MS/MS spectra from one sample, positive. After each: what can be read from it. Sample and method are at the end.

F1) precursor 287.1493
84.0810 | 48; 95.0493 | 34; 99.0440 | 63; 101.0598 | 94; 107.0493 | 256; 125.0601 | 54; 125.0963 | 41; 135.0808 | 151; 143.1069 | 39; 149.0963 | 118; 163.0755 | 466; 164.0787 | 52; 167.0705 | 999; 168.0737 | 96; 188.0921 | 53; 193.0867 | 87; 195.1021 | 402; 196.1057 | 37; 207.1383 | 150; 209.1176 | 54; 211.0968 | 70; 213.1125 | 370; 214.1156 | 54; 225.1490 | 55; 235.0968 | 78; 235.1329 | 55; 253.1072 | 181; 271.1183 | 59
C14H23O6+; most likely C14H22O6 as [M+H]+. No structure assigned. Elutes at 145 s.
Ranked candidates for C14H22O6 [M+H]+: COc1cc(CCCO)cc(OC)c1OC(CO)CO, p=0.14; not listed, p=0.86
Assigned peaks: 271.1183 C13H19O6+; 253.1072 C13H17O5+; 235.0968 C13H15O4+; 225.1490 C13H21O3+; 213.1125 C11H17O4+; 211.0968 C11H15O4+; 209.1176 C12H17O3+; 207.1383 C13H19O2+; 195.1021 C11H15O3+; 193.0867 C11H13O3+; 167.0705 C9H11O3+; 149.0963 C10H13O+; 135.0808 C9H11O+; 125.0963 C8H13O+; 125.0601 C7H9O2+; 107.0493 C7H7O+; 101.0598 C5H9O2+; 99.0440 C5H7O2+

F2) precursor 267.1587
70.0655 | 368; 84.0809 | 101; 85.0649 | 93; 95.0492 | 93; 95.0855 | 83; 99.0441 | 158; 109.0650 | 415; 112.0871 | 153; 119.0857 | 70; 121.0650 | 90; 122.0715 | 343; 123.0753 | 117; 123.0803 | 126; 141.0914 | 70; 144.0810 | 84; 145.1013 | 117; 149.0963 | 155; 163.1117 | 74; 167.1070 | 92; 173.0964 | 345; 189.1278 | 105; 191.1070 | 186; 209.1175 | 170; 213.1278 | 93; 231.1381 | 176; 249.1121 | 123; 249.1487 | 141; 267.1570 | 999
Precursor loses H2O to 249.1487, 2 H2O to 231.1381, 3 H2O to 213.1278. Fragments with one fitting formula: 167.1070 C10H15O2+, 163.1117 C11H15O+, 149.0963 C10H13O+, 145.1013 C11H13+, 144.0810 C10H10N+, 141.0914 C8H13O2+, 123.0803 C8H11O+, 122.0715 C6H8N3+, 121.0650 C8H9O+, 119.0857 C9H11+, 112.0871 C5H10N3+, 109.0650 C7H9O+, 99.0441 C5H7O2+, 95.0855 C7H11+, 95.0492 C6H7O+, 85.0649 C5H9O+, 84.0809 C5H10N+, 70.0655 C4H8N+. Commonly read as 84.0809 (lysine or pipecolate immonium), 70.0655 (proline immonium), though other structures fit. Elutes at 146 s.

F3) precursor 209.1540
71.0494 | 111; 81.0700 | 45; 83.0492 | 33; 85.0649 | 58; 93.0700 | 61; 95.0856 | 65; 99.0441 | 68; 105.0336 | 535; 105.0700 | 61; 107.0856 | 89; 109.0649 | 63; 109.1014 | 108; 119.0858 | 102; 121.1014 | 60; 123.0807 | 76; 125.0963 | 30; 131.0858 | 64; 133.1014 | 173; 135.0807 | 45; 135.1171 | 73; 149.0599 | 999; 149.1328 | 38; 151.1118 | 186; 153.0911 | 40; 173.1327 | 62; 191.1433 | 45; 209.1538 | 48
C13H21O2+; most likely C13H20O2 as [M+H]+. No structure assigned. Elutes at 210 s.
Ranked candidates for C13H20O2 [M+H]+: CC(=O)C=CC12OC1(C)CCCC2(C)C, p=0.13; CC1=CC(=O)CC(C)(C)C1C=CC(C)O, p=0.06; not listed, p=0.81
Assigned peaks: 209.1538 C13H21O2+ (precursor); 191.1433 C13H19O+; 173.1327 C13H17+; 153.0911 C9H13O2+; 151.1118 C10H15O+; 135.1171 C10H15+; 135.0807 C9H11O+; 133.1014 C10H13+; 131.0858 C10H11+; 123.0807 C8H11O+; 121.1014 C9H13+; 119.0858 C9H11+; 109.1014 C8H13+; 109.0649 C7H9O+; 107.0856 C8H11+; 105.0700 C8H9+; 105.0336 C7H5O+; 99.0441 C5H7O2+; 95.0856 C7H11+; 93.0700 C7H9+; 85.0649 C5H9O+; 81.0700 C6H9+; 71.0494 C4H7O+

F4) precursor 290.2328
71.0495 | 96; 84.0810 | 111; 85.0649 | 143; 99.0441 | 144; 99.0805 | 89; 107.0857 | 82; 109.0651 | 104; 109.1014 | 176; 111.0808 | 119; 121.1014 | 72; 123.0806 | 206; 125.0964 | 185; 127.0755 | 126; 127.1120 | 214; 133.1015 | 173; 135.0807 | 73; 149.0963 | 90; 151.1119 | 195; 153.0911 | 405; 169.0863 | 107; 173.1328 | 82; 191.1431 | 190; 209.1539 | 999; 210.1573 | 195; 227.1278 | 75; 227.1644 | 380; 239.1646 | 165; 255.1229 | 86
C15H32NO4+; most likely C15H28O4 as [M+NH4]+. No structure assigned. Elutes at 164 s.
Assigned peaks: 227.1644 C13H23O3+; 209.1539 C13H21O2+; 191.1431 C13H19O+; 173.1328 C13H17+; 153.0911 C9H13O2+; 151.1119 C10H15O+; 149.0963 C10H13O+; 135.0807 C9H11O+; 133.1015 C10H13+; 127.1120 C8H15O+; 127.0755 C7H11O2+; 125.0964 C8H13O+; 123.0806 C8H11O+; 121.1014 C9H13+; 111.0808 C7H11O+; 109.1014 C8H13+; 109.0651 C7H9O+; 107.0857 C8H11+; 99.0805 C6H11O+; 99.0441 C5H7O2+; 85.0649 C5H9O+; 71.0495 C4H7O+

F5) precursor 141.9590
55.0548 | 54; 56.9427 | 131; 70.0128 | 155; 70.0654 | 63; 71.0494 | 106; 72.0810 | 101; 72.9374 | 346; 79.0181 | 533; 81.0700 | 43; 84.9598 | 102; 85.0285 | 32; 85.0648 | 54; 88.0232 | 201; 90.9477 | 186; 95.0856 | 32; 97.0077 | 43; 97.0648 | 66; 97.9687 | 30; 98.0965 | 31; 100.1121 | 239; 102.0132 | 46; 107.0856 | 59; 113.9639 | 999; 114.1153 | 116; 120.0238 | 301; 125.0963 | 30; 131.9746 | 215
Reads as iron adduct ion (FeC3H4NO2+). Elutes at 238 s.

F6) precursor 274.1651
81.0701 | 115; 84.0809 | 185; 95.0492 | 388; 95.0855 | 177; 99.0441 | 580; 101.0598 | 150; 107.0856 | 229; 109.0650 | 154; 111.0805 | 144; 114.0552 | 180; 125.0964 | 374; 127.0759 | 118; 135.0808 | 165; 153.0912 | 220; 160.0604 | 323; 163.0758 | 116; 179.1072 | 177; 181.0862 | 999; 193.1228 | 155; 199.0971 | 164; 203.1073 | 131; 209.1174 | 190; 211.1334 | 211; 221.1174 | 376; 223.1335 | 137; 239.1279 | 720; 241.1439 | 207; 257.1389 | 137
Best ion formula, uncertain: C13H24NO5+. A better scan would help confirm this. Elutes at 161 s.
Assigned peaks: 257.1389 C13H21O5+; 239.1279 C13H19O4+; 221.1174 C13H17O3+; 211.1334 C12H19O3+; 209.1174 C12H17O3+; 203.1073 C13H15O2+; 199.0971 C10H15O4+; 193.1228 C12H17O2+; 181.0862 C10H13O3+; 179.1072 C11H15O2+; 163.0758 C10H11O2+; 160.0604 C6H10NO4+; 153.0912 C9H13O2+; 135.0808 C9H11O+; 127.0759 C7H11O2+; 125.0964 C8H13O+; 111.0805 C7H11O+; 109.0650 C7H9O+; 107.0856 C8H11+; 101.0598 C5H9O2+; 99.0441 C5H7O2+; 95.0855 C7H11+; 95.0492 C6H7O+; 81.0701 C6H9+

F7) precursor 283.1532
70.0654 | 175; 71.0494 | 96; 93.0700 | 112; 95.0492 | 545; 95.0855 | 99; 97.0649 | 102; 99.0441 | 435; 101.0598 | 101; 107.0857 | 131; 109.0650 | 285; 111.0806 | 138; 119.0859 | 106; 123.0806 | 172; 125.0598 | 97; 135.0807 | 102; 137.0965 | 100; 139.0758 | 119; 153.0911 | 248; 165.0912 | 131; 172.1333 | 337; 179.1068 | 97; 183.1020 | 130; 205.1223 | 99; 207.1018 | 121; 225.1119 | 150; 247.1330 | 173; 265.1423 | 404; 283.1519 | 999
Precursor loses H2O to 265.1423, 2 H2O to 247.1330. Fragments with one fitting formula: 172.1333 C9H18NO2+, 139.0758 C8H11O2+, 137.0965 C9H13O+, 135.0807 C9H11O+, 125.0598 C7H9O2+, 123.0806 C8H11O+, 119.0859 C9H11+, 111.0806 C7H11O+, 109.0650 C7H9O+, 107.0857 C8H11+, 101.0598 C5H9O2+, 99.0441 C5H7O2+, 97.0649 C6H9O+, 95.0855 C7H11+, 95.0492 C6H7O+, 93.0700 C7H9+, 71.0494 C4H7O+, 70.0654 C4H8N+. Commonly read as 70.0654 (proline immonium), though other structures fit. Elutes at 160 s.

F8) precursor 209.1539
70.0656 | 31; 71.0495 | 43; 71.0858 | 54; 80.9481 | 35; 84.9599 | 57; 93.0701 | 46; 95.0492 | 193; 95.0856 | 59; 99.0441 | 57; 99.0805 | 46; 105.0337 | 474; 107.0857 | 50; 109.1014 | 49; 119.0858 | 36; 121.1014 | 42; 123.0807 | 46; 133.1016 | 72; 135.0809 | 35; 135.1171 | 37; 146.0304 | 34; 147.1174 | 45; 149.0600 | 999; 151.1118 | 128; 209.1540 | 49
Best ion formula, uncertain: C13H21O2+. Some main peaks are unassigned, so the spectrum may be mixed. Elutes at 256 s.

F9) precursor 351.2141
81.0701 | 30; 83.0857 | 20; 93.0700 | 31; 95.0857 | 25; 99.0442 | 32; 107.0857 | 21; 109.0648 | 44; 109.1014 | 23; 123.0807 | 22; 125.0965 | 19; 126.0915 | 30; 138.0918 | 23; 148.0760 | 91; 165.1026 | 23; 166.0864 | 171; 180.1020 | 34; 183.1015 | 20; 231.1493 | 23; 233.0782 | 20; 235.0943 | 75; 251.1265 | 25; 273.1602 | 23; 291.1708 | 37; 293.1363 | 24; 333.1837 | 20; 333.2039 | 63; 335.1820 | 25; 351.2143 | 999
C18H32NaO5+; most likely C18H32O5 as [M+Na]+. No structure assigned. Elutes at 194 s.

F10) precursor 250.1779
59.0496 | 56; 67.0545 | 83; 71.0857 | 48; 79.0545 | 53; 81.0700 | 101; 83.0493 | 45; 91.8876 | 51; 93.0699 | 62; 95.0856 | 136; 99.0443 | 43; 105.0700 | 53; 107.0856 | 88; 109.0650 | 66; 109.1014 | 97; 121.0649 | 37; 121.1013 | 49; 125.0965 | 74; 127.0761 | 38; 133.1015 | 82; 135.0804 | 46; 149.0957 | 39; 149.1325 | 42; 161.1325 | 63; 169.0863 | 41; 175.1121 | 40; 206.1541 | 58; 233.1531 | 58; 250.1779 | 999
[M+Na]+ of C13H25NO2; a weak lead is 13-aminotridec-8-enoic acid, NCCCCC=CCCCCCCC(=O)O or something close to it. Likely class: Fatty Acyls. This ion alone may not settle the call. Elutes at 255 s.
Assigned peaks: 250.1779 C13H25NNaO2+ (precursor); 161.1325 C12H17+; 149.1325 C11H17+; 149.0957 C10H13O+; 135.0804 C9H11O+; 133.1015 C10H13+; 127.0761 C7H11O2+; 125.0965 C8H13O+; 121.1013 C9H13+; 121.0649 C8H9O+; 109.1014 C8H13+; 109.0650 C7H9O+; 107.0856 C8H11+; 105.0700 C8H9+; 99.0443 C5H7O2+; 95.0856 C7H11+; 93.0699 C7H9+; 83.0493 C5H7O+; 81.0700 C6H9+; 79.0545 C6H7+; 71.0857 C5H11+; 67.0545 C5H7+; 59.0496 C3H7O+

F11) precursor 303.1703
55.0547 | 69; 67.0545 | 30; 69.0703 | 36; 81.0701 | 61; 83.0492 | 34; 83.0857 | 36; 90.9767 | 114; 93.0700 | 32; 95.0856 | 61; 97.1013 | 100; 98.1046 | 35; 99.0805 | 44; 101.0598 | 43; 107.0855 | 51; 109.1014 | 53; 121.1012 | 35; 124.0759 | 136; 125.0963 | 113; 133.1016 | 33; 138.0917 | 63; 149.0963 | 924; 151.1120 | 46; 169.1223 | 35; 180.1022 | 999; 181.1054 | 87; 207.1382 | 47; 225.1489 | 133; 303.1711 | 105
Best ion formula, uncertain: C17H23N2O3+. Elutes at 252 s.
Assigned peaks: 303.1711 C17H23N2O3+ (precursor); 225.1489 C13H21O3+; 207.1382 C13H19O2+; 180.1022 C10H14NO2+; 151.1120 C10H15O+; 149.0963 C10H13O+; 138.0917 C8H12NO+; 125.0963 C8H13O+; 124.0759 C7H10NO+; 109.1014 C8H13+; 107.0855 C8H11+; 101.0598 C5H9O2+; 99.0805 C6H11O+; 97.1013 C7H13+; 95.0856 C7H11+; 81.0701 C6H9+; 55.0547 C4H7+

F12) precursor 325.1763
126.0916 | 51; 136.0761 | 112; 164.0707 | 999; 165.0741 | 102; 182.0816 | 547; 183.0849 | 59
Best ion formula, uncertain: C16H25N2O5+. This ion alone may not settle the call. Elutes at 175 s.
Assigned peaks: 182.0816 C9H12NO3+; 164.0707 C9H10NO2+; 136.0761 C8H10NO+; 126.0916 C7H12NO+

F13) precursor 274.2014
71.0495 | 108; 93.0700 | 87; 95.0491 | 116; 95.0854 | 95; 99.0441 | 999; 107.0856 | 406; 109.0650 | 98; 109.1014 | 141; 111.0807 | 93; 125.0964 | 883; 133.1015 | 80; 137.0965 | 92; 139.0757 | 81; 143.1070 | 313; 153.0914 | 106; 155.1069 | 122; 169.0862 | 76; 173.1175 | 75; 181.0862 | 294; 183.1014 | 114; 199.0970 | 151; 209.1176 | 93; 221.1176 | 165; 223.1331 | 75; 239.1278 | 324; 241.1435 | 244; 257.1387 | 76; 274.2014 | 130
C14H28NO4+; most likely C14H24O4 as [M+NH4]+. No structure assigned. Elutes at 166 s.
Assigned peaks: 274.2014 C14H28NO4+ (precursor); 173.1175 C9H17O3+; 155.1069 C9H15O2+; 143.1070 C8H15O2+; 139.0757 C8H11O2+; 137.0965 C9H13O+; 133.1015 C10H13+; 125.0964 C8H13O+; 111.0807 C7H11O+; 109.1014 C8H13+; 109.0650 C7H9O+; 107.0856 C8H11+; 99.0441 C5H7O2+; 95.0854 C7H11+; 95.0491 C6H7O+; 93.0700 C7H9+; 71.0495 C4H7O+

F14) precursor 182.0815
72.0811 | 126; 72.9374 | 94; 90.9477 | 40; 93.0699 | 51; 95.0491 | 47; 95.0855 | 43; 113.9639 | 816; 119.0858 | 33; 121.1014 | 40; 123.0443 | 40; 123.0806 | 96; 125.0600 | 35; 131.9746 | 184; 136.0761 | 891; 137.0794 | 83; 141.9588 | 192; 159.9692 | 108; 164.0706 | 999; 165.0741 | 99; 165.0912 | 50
C9H12NO3+; most likely C9H11NO3 as [M+H]+. No structure assigned. Elutes at 188 s.
Assigned peaks: 164.0706 C9H10NO2+; 136.0761 C8H10NO+; 123.0806 C8H11O+; 123.0443 C7H7O2+; 95.0855 C7H11+; 95.0491 C6H7O+; 93.0699 C7H9+

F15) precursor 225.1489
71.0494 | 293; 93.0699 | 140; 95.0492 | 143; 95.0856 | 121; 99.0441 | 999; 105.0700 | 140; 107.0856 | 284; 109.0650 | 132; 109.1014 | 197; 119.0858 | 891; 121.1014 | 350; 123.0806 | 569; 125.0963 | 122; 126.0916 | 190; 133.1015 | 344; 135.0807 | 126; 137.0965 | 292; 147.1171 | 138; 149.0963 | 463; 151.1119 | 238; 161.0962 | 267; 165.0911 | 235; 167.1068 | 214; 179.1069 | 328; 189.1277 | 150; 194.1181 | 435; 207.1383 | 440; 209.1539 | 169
C13H21O3+; most likely C13H20O3 as [M+H]+. No structure assigned. Elutes at 159 s.
Assigned peaks: 207.1383 C13H19O2+; 189.1277 C13H17O+; 179.1069 C11H15O2+; 167.1068 C10H15O2+; 165.0911 C10H13O2+; 161.0962 C11H13O+; 151.1119 C10H15O+; 149.0963 C10H13O+; 147.1171 C11H15+; 137.0965 C9H13O+; 135.0807 C9H11O+; 133.1015 C10H13+; 125.0963 C8H13O+; 123.0806 C8H11O+; 121.1014 C9H13+; 119.0858 C9H11+; 109.1014 C8H13+; 109.0650 C7H9O+; 107.0856 C8H11+; 105.0700 C8H9+; 99.0441 C5H7O2+; 95.0856 C7H11+; 95.0492 C6H7O+; 93.0699 C7H9+; 71.0494 C4H7O+

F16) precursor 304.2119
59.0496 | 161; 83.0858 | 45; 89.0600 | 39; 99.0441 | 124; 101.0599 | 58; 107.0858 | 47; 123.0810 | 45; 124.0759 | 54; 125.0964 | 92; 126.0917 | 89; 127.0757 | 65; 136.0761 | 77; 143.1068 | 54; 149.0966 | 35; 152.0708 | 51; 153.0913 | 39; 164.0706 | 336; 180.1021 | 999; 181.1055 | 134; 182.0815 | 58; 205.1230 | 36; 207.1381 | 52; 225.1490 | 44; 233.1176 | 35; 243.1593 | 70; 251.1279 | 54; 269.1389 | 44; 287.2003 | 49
Best ion formula, uncertain: C15H30NO5+. A better scan would help confirm this. Some main peaks are unassigned, so the spectrum may be mixed. Elutes at 165 s.

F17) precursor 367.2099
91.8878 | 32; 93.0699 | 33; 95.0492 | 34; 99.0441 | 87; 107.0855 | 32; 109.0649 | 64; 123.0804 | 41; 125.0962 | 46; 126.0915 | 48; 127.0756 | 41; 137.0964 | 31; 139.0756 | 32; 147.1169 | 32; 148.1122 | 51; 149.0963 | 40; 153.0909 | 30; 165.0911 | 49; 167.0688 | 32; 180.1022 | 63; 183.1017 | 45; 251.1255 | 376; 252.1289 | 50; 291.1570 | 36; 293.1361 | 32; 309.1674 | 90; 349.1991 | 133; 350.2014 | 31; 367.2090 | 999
Reads as magnesium adduct ion (MgC16H36O5Cl+). Elutes at 195 s.

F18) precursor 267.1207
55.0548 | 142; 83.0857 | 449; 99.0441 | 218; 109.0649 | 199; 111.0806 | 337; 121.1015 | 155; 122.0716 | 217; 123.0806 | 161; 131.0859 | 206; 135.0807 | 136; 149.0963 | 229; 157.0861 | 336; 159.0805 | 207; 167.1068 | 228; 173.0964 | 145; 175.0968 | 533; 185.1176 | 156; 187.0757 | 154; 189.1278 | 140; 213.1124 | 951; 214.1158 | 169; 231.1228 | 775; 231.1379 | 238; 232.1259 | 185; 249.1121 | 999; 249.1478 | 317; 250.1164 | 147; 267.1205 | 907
C12H20NaO5+; most likely C12H20O5 as [M+Na]+. No structure assigned. Elutes at 158 s.
Assigned peaks: 267.1205 C12H20NaO5+ (precursor); 231.1228 C11H19O5+; 213.1124 C11H17O4+; 185.1176 C10H17O3+; 175.0968 C8H15O4+; 173.0964 C12H13O+; 167.1068 C10H15O2+; 159.0805 C11H11O+; 157.0861 C8H13O3+; 149.0963 C10H13O+; 135.0807 C9H11O+; 131.0859 C10H11+; 123.0806 C8H11O+; 121.1015 C9H13+; 111.0806 C7H11O+; 109.0649 C7H9O+; 99.0441 C5H7O2+; 83.0857 C6H11+; 55.0548 C4H7+

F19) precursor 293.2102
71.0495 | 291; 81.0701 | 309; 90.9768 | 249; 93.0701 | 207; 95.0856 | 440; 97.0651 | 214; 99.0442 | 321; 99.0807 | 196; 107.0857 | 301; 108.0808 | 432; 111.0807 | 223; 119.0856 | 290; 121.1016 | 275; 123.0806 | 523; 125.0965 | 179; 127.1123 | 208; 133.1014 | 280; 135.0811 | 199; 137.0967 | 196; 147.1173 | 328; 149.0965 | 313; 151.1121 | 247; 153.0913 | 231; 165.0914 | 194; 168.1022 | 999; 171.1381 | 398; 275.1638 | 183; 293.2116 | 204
The ion is C18H29O3+. A better scan would help confirm this. Elutes at 239 s.
Assigned peaks: 293.2116 C18H29O3+ (precursor); 171.1381 C10H19O2+; 165.0914 C10H13O2+; 153.0913 C9H13O2+; 151.1121 C10H15O+; 149.0965 C10H13O+; 147.1173 C11H15+; 137.0967 C9H13O+; 135.0811 C9H11O+; 133.1014 C10H13+; 127.1123 C8H15O+; 125.0965 C8H13O+; 123.0806 C8H11O+; 121.1016 C9H13+; 119.0856 C9H11+; 111.0807 C7H11O+; 107.0857 C8H11+; 99.0807 C6H11O+; 99.0442 C5H7O2+; 97.0651 C6H9O+; 95.0856 C7H11+; 93.0701 C7H9+; 81.0701 C6H9+; 71.0495 C4H7O+
